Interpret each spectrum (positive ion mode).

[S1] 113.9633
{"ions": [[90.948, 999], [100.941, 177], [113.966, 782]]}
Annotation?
Reads as iron adduct ion (FeC2H4NO+). This scan alone may not settle the call. Confidence 0.92. It comes off at 11.2 min.

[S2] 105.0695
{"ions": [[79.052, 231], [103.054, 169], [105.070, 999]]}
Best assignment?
Ion formula C8H9+; adduct and structure open. This scan alone may not settle the call. It comes off at 11.2 min.

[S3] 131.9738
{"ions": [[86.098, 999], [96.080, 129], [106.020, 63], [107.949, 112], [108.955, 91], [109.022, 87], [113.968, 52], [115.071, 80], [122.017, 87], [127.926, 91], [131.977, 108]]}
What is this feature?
Reads as iron adduct ion (FeC2H6NO2+). This scan alone may not settle the call. Confidence 0.89. It comes off at 11.2 min.

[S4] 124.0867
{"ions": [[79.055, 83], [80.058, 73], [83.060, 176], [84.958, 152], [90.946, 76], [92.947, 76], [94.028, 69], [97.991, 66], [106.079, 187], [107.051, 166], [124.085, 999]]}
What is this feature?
Ion formula C6H10N3+; adduct and structure open. This scan alone may not settle the call. It comes off at 11.3 min.

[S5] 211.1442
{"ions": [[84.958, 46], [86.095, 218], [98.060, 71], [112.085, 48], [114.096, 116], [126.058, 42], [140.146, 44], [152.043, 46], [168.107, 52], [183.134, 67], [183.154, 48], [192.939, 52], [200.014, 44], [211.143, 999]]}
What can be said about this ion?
Ion formula probably C11H19N2O2+. It comes off at 11.3 min.

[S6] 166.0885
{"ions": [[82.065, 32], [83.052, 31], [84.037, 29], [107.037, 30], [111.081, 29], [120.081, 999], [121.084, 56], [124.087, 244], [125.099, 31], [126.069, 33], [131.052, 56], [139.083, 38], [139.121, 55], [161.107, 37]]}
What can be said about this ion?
No formula scored well. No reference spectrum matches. It comes off at 11.7 min.

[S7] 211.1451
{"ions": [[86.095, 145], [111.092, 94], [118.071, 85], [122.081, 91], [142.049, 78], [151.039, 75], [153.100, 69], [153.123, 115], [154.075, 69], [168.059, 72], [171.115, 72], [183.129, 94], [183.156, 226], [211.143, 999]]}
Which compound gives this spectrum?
Ion formula C11H19N2O2+; adduct and structure open. This scan alone may not settle the call. It comes off at 11.9 min.

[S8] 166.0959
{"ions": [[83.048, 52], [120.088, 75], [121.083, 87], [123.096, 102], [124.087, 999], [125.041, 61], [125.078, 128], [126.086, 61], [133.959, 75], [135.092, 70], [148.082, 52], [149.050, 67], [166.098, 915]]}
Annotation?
Low-mass fragments fit 135.092 C8H11N2+, 124.087 C6H10N3+. No formula scored well. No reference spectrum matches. It comes off at 12.1 min.

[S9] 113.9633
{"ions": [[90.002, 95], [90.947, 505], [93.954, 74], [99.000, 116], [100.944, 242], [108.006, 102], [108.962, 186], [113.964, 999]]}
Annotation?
Likely inorganic or metal-containing ion. Confidence 0.80. It comes off at 12.2 min.

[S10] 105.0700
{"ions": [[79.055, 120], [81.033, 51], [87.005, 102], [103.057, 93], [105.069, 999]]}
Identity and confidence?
Ion formula C8H9+; adduct and structure open. It comes off at 12.2 min.

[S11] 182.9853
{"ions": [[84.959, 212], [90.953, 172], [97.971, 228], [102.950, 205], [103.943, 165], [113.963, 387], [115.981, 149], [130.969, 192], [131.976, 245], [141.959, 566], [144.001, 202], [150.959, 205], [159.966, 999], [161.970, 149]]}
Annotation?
Likely inorganic or metal-containing ion. Confidence 0.65. It comes off at 12.3 min.

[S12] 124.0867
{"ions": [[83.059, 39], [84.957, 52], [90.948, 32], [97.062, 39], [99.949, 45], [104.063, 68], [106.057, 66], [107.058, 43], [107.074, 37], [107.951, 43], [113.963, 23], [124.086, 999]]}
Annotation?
Ion formula probably C6H10N3+. This scan alone may not settle the call. It comes off at 12.3 min.

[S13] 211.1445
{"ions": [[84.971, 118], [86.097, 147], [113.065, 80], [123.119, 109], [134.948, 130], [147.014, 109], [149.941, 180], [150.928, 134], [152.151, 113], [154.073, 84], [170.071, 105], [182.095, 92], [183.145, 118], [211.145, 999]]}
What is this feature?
C11H19N2O2+; most likely C11H18N2O2 as [M+H]+. No structure assigned. It comes off at 12.4 min.

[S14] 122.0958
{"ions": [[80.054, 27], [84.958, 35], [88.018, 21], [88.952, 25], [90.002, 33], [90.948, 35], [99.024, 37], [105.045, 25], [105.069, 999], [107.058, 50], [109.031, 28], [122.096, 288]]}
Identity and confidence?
Mass differences fit NH3 to 105.069. Low-mass fragments fit 105.069 C8H9+. No formula scored well. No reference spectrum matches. It comes off at 12.5 min.

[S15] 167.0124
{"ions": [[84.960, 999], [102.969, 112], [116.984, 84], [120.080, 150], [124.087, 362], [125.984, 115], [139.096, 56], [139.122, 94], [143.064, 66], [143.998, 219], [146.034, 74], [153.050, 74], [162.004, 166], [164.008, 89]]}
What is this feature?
Reads as calcium adduct ion (CaC5H7N2O2+). Confidence 0.86. It comes off at 12.6 min.

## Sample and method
Species: Escherichia coli
Mass spectrometer: maXis 4G
Study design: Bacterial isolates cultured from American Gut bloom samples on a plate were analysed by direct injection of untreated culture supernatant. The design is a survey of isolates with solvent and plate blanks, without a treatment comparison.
Preparation in this study: Direct injection of untreated culture supernatant (no SPE) on a maXis 4G QTOF mass spectrometer.
Sample: material: culture supernatant; extract: untreated, no SPE; method: direct injection, maXis 4G; setting: American Gut bloom isolates
Project: AMG Bloom Attack untreated supernatant
Keywords: bloom, bacteria, cultures
